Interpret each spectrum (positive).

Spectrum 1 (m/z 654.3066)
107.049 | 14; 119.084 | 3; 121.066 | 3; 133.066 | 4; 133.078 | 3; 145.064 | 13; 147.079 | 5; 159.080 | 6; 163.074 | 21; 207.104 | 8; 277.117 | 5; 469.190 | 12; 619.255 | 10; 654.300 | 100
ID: Tentative composition C39H44NO8+. This scan alone may not settle the call. Retention time: 6.5 min.

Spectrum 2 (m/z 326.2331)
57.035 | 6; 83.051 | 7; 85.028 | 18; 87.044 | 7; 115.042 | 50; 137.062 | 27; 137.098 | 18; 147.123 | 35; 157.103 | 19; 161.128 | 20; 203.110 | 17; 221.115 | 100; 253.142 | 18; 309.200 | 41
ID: Tentative composition C18H32NO4+. This scan alone may not settle the call. Some main peaks are unassigned, so the spectrum may be mixed. Retention time: 6.5 min.

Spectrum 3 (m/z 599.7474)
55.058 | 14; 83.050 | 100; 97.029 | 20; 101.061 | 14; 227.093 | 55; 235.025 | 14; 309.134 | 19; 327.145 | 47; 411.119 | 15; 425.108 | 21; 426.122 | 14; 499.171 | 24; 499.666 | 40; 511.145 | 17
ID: Small ions: 101.061 C5H9O2+. Retention time: 6.5 min.

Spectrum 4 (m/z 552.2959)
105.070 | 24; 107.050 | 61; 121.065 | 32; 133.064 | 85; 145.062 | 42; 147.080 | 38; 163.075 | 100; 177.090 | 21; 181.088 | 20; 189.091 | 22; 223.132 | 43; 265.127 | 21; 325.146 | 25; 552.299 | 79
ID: Tentative composition C32H42NO7+. This scan alone may not settle the call. Retention time: 6.5 min.

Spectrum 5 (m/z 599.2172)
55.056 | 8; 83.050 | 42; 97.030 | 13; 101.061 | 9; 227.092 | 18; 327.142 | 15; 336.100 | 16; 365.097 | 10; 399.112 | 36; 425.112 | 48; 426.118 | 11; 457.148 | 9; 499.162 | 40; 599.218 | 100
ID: Small ions: 101.061 C5H9O2+, 97.030 C5H5O2+, 55.056 C4H7+. Retention time: 6.5 min.

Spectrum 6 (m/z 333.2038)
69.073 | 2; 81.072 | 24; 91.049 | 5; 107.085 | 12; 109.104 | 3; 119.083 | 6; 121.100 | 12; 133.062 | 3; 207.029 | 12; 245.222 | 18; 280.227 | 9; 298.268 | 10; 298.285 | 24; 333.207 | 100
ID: Ion formula C18H30NaO4+; adduct and structure open. Another ion of the same compound would help confirm this. Retention time: 6.5 min.

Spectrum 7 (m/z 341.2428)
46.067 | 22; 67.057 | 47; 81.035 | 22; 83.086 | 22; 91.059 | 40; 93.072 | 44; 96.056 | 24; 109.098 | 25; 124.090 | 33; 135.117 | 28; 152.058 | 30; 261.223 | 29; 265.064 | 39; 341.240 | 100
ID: Tentative composition C18H33N2O4+. This scan alone may not settle the call. Retention time: 6.5 min.

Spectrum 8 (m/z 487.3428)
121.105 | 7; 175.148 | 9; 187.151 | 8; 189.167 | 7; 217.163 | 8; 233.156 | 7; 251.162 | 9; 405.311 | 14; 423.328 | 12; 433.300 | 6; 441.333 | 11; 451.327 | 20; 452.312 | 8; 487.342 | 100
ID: Neutral losses: CH2O2 + H2O to 423.328. Ion formula C30H47O5+; adduct and structure open. Retention time: 6.5 min.

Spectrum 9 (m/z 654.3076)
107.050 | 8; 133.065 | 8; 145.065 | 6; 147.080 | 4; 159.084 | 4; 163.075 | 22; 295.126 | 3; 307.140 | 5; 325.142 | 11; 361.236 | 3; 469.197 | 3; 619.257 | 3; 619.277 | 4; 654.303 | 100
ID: Tentative composition C39H44NO8+. This scan alone may not settle the call. Retention time: 6.6 min.

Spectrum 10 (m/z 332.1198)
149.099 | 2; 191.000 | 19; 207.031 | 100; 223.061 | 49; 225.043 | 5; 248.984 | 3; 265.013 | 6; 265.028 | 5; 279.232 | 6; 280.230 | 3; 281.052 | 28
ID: Reads as siloxane background ion. Retention time: 6.6 min.

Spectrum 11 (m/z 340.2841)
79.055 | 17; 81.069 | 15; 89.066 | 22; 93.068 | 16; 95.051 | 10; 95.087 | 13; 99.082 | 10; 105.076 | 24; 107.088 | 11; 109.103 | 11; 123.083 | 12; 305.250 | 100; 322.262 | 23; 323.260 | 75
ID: Neutral losses: NH3 to 323.260. Likely formula C20H34O3 ([M+NH4]+, ion C20H38NO3+). Retention time: 6.6 min.
Possible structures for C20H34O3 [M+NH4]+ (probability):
  9-(5-heptylfuran-2-yl)nonanoic acid, CCCCCCCc1ccc(CCCCCCCCC(=O)O)o1: 10%
  9-(5-hexyl-3-methylfuran-2-yl)nonanoic acid, CCCCCCc1cc(C)c(CCCCCCCCC(=O)O)o1: 6%
  none of these: 84%

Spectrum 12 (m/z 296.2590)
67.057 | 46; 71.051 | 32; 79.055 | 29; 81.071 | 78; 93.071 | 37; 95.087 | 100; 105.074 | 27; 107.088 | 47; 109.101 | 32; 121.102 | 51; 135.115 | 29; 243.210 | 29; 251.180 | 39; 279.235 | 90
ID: Ion formula C18H34NO2+; adduct and structure open. Retention time: 6.6 min.

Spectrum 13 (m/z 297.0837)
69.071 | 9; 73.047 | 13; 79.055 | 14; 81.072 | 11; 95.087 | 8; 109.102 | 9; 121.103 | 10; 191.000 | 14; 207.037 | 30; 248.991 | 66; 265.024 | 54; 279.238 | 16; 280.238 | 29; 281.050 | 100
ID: Reads as siloxane background ion. Retention time: 6.6 min.

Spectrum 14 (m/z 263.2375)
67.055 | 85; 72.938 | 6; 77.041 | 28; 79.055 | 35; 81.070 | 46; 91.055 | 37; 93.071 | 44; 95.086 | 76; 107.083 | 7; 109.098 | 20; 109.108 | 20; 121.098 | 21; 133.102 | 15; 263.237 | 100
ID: Ion formula C18H31O+; adduct and structure open. This scan alone may not settle the call. Retention time: 6.6 min.

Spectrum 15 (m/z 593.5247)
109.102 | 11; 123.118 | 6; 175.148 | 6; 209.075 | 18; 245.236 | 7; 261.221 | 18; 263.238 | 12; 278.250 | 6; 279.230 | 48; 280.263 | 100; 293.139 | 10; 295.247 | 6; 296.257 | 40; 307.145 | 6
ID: Small ions: 123.118 C9H15+, 109.102 C8H13+. Retention time: 6.6 min.

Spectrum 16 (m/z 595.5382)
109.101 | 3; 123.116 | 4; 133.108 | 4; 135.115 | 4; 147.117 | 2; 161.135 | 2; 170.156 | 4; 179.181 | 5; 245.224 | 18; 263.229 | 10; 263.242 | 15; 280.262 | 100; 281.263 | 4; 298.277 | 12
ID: Tentative composition C36H71N2O4+. Retention time: 6.6 min.

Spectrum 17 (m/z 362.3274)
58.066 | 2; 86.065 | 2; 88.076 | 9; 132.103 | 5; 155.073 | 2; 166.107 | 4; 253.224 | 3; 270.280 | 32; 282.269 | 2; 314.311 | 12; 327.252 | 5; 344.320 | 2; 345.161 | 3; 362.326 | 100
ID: Ion formula C20H44NO4+; adduct and structure open. This scan alone may not settle the call. Retention time: 6.7 min.
Possible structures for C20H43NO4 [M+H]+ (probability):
  3-[2,3-dihydroxypropyl(tetradecyl)amino]propane-1,2-diol, CCCCCCCCCCCCCCN(CC(O)CO)CC(O)CO: 19%
  none of these: 81%

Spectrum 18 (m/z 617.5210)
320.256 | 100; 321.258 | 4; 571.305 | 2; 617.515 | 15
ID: Tentative composition C36H70N2NaO4+. This scan alone may not settle the call. Retention time: 6.7 min.

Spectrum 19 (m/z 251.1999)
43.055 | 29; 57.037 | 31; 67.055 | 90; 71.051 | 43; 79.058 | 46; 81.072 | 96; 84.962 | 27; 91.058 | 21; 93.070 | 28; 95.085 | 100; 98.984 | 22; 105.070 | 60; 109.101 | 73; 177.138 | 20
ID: Likely formula C16H26O2 ([M+H]+, ion C16H27O2+). Retention time: 6.7 min.

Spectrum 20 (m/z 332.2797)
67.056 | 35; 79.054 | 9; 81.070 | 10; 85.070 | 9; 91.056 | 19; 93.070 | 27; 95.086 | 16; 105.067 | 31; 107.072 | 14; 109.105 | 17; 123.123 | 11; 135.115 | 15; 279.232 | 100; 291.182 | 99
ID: Tentative composition C18H38NO4+. This scan alone may not settle the call. Retention time: 6.7 min.

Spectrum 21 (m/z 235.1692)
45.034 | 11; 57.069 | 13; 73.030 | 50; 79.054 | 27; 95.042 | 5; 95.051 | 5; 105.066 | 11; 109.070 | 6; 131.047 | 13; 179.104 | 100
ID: Small ions: 73.030 C3H5O2+, 57.069 C4H9+, 45.034 C2H5O+. Retention time: 6.7 min.

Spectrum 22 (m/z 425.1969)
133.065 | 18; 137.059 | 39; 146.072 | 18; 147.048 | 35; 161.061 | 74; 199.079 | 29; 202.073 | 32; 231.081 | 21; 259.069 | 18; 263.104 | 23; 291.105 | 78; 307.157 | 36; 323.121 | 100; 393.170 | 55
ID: Neutral losses: CH4O to 393.170. Ion formula C25H29O6+; adduct and structure open. This scan alone may not settle the call. Retention time: 6.7 min.

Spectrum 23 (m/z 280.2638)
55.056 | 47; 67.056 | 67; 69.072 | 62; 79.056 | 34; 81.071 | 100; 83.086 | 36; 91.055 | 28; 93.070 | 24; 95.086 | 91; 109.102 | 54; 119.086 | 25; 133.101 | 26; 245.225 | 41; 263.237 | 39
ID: Neutral losses: NH3 to 263.237, H2O + NH3 to 245.225. Ion formula C18H34NO+; adduct and structure open. Retention time: 6.8 min.

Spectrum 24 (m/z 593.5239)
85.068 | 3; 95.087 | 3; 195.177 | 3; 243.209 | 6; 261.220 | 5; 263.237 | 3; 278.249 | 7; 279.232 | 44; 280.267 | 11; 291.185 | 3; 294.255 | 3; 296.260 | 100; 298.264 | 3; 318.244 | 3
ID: Ranked ion formulas (unconfirmed): C36H69N2O4+, score 0.21. Retention time: 6.8 min.

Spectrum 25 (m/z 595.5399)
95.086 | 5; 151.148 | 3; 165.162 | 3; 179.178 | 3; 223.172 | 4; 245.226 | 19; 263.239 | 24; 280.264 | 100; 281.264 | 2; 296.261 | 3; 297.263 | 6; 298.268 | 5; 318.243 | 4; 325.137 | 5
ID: Tentative composition C36H71N2O4+. Retention time: 6.8 min.

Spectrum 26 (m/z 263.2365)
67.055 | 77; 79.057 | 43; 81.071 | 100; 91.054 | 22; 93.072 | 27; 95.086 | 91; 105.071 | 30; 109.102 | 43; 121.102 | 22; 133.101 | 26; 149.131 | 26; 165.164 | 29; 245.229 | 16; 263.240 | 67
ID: Small ions: 121.102 C9H13+, 109.102 C8H13+, 81.071 C6H9+, 67.055 C5H7+. Ranked ion formulas (unconfirmed): C18H31O+, score 0.90. Retention time: 6.8 min.

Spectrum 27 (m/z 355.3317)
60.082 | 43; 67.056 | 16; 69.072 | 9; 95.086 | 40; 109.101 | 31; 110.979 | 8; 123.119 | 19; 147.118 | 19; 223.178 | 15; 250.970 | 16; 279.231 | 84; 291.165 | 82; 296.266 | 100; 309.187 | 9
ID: Tentative composition C21H43N2O2+. Some main peaks are unassigned, so the spectrum may be mixed. Retention time: 6.8 min.

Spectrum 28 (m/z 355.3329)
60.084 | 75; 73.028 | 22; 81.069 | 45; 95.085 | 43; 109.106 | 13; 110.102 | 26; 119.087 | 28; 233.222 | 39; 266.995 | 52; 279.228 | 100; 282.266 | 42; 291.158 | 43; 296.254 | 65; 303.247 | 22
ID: Tentative composition C21H43N2O2+. This scan alone may not settle the call. Some main peaks are unassigned, so the spectrum may be mixed. Retention time: 6.8 min.

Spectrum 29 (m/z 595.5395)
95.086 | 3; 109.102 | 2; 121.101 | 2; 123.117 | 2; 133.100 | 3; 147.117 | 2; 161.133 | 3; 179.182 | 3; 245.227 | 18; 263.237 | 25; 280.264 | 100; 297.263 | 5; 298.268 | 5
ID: Tentative composition C36H71N2O4+. Retention time: 6.8 min.

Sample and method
Source given for the study: unidentified soil organisms
Instrument: TripleTOF 5600
This injection: method: positive mode, TripleTOF 5600; material: soil
Project: Nitrogen deposition soil samples
